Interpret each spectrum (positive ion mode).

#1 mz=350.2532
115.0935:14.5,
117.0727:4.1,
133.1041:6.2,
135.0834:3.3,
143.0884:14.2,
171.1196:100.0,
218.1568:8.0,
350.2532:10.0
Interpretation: Candidate ion formulas, none certain: C21H36NOS+ 0.33. tR 7.6 min.

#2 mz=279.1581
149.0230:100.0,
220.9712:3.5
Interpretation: Ion C16H23O4+, likely [M+H]+ of C16H22O4; structure open. Class: Benzene and substituted derivatives. (p = 0.85). tR 7.1 min.
Fragment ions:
- 149.0230: C8H5O3+ (loss of C8H18O)
Possible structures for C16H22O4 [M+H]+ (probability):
- Octyl hydrogen phthalate, CCCCCCCCOC(=O)c1ccccc1C(=O)O: 0.30
- Dibutyl phthalate, CCCCOC(=O)c1ccccc1C(=O)OCCCC: 0.06
- Diisobutyl phthalate, CC(C)COC(=O)c1ccccc1C(=O)OCC(C)C: 0.06
- other: 0.58

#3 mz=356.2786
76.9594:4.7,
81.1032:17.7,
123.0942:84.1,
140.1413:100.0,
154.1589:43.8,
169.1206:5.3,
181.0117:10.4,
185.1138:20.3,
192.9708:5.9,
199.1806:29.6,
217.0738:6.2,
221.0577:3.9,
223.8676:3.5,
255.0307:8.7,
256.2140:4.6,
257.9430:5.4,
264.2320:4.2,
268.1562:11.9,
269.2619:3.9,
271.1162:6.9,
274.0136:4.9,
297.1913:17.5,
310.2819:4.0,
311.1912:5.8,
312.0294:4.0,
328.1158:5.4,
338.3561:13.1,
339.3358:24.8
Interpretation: Tentative composition C20H38NO4+. Some main peaks are unassigned, so the spectrum may be mixed. tR 7.6 min.

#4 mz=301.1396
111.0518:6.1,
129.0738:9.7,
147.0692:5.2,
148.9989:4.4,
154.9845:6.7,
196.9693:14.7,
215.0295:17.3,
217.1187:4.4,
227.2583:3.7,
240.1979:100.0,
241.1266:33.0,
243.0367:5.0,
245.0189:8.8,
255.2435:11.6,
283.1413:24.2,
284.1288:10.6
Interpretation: Ion formula C16H22NaO4+; adduct and structure open. Another ion of the same compound would help confirm this. tR 7.1 min.

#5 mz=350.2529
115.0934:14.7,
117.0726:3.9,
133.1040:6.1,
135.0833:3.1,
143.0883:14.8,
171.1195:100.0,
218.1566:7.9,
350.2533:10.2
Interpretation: Candidate ion formulas, none certain: C21H36NOS+ 0.31. tR 7.1 min.

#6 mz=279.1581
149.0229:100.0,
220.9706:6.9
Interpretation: Ion C16H23O4+, likely [M+H]+ of C16H22O4; structure open. (p = 0.96). tR 8.0 min.
Fragment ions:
- 149.0229: C8H5O3+ (loss of C8H18O)
Possible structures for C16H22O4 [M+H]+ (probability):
- Dibutyl phthalate, CCCCOC(=O)c1ccccc1C(=O)OCCCC: 0.30
- Diisobutyl phthalate, CC(C)COC(=O)c1ccccc1C(=O)OCC(C)C: 0.11
- MEHP, CCCCC(CC)COC(=O)c1ccccc1C(=O)O: 0.08
- Octyl hydrogen phthalate, CCCCCCCCOC(=O)c1ccccc1C(=O)O: 0.05
- other: 0.46

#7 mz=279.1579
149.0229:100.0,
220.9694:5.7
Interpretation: [M+H]+ of C16H22O4; a weak lead is Dibutyl phthalate, CCCCOC(=O)c1ccccc1C(=O)OCCCC or something close to it. (p = 0.52). tR 7.7 min.
Fragment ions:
- 149.0229: C8H5O3+ (loss of C8H18O)
Possible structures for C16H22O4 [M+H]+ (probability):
- Dibutyl phthalate, CCCCOC(=O)c1ccccc1C(=O)OCCCC: 0.52
- Diisobutyl phthalate, CC(C)COC(=O)c1ccccc1C(=O)OCC(C)C: 0.06
- Octyl hydrogen phthalate, CCCCCCCCOC(=O)c1ccccc1C(=O)O: 0.04
- other: 0.38

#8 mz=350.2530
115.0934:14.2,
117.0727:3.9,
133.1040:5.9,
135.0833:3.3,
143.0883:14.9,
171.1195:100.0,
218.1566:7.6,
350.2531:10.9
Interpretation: Candidate ion formulas, none certain: C21H36NOS+ 0.31. tR 7.2 min.

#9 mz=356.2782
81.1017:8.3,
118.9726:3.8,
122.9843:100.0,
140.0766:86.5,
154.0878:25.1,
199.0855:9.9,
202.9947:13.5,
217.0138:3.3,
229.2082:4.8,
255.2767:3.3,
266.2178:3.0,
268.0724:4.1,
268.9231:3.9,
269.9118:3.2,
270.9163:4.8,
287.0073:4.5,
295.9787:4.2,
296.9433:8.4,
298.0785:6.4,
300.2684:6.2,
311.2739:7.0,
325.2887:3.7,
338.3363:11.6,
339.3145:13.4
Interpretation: Tentative composition C20H38NO4+. A better scan would help confirm this. Some main peaks are unassigned, so the spectrum may be mixed. tR 7.2 min.

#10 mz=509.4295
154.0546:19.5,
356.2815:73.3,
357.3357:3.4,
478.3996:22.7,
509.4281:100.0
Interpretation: Candidate ion formulas, none certain: C30H57N2O4+ 0.43. tR 7.3 min.

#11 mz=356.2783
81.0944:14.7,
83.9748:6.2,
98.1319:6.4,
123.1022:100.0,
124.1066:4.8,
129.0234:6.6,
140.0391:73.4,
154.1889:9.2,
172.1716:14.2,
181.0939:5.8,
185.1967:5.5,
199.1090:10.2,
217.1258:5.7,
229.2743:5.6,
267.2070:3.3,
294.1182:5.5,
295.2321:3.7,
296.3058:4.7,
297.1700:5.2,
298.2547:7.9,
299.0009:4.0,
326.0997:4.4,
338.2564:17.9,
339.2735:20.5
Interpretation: Tentative composition C20H38NO4+. A better scan would help confirm this. Some main peaks are unassigned, so the spectrum may be mixed. tR 8.2 min.

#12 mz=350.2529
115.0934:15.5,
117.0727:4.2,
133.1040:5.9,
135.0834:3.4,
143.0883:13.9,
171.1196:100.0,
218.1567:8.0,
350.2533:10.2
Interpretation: Candidate ion formulas, none certain: C21H36NOS+ 0.31. tR 6.9 min.

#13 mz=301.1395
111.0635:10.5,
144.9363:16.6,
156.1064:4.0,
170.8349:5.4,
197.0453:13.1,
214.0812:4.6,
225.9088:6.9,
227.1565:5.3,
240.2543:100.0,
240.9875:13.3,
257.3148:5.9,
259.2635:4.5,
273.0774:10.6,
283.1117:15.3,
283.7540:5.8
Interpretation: Ion formula C16H22NaO4+; adduct and structure open. Another ion of the same compound would help confirm this. tR 7.5 min.

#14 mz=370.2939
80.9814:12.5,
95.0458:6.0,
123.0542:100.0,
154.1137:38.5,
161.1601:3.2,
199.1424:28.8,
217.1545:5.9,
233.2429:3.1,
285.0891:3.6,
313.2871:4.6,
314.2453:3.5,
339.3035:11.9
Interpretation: Tentative composition C21H40NO4+. A better scan would help confirm this. Some main peaks are unassigned, so the spectrum may be mixed. tR 7.8 min.

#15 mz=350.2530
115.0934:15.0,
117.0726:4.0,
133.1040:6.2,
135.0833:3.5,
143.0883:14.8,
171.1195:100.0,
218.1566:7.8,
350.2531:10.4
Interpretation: Candidate ion formulas, none certain: C21H36NOS+ 0.35. tR 7.8 min.

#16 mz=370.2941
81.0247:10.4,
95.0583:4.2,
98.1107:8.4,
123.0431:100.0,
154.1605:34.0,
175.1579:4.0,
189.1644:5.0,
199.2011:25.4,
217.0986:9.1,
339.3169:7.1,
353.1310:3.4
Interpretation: Tentative composition C21H40NO4+. (p = 0.83). tR 7.6 min.
Fragment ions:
- 123.0431: C7H7O2+
- 189.1644: C14H21+ (loss of C7H19NO4)

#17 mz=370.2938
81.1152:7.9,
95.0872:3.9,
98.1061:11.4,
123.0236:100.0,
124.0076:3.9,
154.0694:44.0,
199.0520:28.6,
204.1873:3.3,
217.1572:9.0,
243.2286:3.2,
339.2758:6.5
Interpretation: Tentative composition C21H40NO4+. tR 7.0 min.

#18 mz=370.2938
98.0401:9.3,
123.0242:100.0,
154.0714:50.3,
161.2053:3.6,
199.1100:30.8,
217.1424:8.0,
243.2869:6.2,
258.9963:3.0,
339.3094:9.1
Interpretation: Tentative composition C21H40NO4+. A better scan would help confirm this. tR 7.2 min.

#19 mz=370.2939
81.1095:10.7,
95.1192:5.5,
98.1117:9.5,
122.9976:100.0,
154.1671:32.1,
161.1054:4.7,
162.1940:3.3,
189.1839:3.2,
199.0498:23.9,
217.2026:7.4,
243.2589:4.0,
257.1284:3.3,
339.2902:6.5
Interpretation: Tentative composition C21H40NO4+. A better scan would help confirm this. Some main peaks are unassigned, so the spectrum may be mixed. tR 8.2 min.

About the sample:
MS platform: LTQ Velos ETD
Study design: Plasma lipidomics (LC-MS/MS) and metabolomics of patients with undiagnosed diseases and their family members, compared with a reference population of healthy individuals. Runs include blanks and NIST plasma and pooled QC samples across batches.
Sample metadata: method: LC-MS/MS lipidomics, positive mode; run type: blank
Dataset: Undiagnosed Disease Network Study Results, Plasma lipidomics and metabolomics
